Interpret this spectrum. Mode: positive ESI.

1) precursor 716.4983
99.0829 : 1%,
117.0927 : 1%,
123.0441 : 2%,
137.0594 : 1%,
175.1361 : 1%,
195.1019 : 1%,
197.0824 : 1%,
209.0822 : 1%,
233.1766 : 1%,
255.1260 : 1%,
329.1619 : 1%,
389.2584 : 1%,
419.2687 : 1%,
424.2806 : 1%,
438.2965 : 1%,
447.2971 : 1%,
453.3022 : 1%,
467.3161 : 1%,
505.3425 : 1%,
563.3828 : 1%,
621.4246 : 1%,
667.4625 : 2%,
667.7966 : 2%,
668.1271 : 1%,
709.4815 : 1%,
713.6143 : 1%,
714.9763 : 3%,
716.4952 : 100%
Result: Fragments with one fitting formula: 117.0927 C6H13O2+. Elutes at 10.6 min.

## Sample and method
Organism: Mus musculus
Acquired on: maXis
Preparation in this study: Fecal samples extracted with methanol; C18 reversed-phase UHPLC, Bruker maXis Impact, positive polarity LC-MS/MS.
Extract: methanol
Material: feces
Method: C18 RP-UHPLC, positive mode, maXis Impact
Data set: SEED Mouse Fecal
